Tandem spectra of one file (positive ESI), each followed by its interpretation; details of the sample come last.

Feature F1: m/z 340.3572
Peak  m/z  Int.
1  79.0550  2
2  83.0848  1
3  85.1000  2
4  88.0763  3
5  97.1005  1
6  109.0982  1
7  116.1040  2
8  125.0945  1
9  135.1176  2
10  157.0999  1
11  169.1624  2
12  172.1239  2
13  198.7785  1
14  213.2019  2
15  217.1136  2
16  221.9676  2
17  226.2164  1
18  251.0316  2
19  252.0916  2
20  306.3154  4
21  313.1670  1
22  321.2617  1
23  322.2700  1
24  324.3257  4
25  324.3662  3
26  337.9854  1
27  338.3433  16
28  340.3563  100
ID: Ion formula C22H46NO+; adduct and structure open. A better scan would help confirm this. Observed at 9.0 min.

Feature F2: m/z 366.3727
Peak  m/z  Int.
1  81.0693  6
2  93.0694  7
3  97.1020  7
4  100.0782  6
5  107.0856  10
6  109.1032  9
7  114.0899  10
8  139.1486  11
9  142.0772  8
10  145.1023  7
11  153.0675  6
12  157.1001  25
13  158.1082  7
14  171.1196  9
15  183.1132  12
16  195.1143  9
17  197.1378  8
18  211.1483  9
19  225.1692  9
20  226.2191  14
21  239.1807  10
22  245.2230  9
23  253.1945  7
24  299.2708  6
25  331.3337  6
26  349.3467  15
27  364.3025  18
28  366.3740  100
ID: Ion formula probably C24H48NO+. Observed at 9.0 min.

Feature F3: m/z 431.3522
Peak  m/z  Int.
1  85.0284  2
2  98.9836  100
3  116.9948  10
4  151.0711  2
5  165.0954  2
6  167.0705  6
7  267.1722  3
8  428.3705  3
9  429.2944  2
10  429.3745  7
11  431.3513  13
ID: Ion formula probably C28H47O3+. A better scan would help confirm this. Much of the strong signal is not assigned to this ion. Observed at 9.0 min.

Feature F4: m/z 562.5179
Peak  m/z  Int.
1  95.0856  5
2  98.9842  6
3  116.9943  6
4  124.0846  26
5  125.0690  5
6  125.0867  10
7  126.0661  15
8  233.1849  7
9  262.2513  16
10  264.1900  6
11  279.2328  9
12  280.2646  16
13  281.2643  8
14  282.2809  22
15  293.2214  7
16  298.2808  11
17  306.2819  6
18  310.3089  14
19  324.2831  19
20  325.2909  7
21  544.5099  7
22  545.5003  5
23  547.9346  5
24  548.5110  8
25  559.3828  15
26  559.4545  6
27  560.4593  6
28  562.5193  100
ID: Ion formula C36H68NO3+; adduct and structure open. A better scan would help confirm this. Observed at 9.0 min.

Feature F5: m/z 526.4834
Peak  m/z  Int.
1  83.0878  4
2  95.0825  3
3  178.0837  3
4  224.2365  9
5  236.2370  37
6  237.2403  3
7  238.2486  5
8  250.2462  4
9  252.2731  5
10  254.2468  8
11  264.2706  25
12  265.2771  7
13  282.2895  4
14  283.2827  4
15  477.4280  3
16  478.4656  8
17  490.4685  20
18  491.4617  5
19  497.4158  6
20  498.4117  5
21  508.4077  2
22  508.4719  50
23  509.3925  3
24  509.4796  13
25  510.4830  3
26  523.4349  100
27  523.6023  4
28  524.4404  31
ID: Ion formula probably C32H64NO4+. Observed at 9.1 min.

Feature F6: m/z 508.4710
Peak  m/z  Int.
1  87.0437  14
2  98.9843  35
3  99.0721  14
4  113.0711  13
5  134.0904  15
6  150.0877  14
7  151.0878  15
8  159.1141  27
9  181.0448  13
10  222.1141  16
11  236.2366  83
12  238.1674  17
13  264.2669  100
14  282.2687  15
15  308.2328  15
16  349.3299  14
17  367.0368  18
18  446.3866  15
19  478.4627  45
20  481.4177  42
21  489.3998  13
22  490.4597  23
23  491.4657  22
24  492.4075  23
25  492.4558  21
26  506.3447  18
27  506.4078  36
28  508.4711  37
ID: Ion formula probably C32H62NO3+. A better scan would help confirm this. Observed at 9.1 min.

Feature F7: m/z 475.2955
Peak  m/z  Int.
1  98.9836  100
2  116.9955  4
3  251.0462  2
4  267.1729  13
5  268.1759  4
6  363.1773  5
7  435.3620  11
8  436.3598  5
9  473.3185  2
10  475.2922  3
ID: Ion formula probably C28H44O4P+. A better scan would help confirm this. Observed at 9.1 min.
Peaks: 475.2922 C28H44O4P+ precursor; 267.1729 C19H23O+; 98.9836 H4O4P+
Possible structures for C28H43O4P [M+H]+ (probability): CC(C)(C)CC(C)(C)c1ccc(OP(=O)(O)Oc2ccc(C(C)(C)CC(C)(C)C)cc2)cc1, p=0.12; bis(2,4-ditert-butylphenyl) hydrogen phosphate, CC(C)(C)c1ccc(OP(=O)(O)Oc2ccc(C(C)(C)C)cc2C(C)(C)C)c(C(C)(C)C)c1, p=0.04; not listed, p=0.84

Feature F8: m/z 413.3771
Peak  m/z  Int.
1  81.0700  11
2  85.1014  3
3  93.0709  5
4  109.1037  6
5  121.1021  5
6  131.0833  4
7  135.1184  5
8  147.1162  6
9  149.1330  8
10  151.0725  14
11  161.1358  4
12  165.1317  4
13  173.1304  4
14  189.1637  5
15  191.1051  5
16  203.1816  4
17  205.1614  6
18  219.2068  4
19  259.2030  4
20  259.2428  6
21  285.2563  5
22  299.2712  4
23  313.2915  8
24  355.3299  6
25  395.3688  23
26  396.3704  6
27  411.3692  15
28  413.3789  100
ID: Ion formula probably C29H49O+. Observed at 9.1 min.

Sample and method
Source: Homo sapiens
Acquired on: maXis
Study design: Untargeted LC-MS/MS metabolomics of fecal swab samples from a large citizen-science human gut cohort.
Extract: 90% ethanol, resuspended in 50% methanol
Material: feces
Project: AmericanGut3K dataset
Tags: Fecal
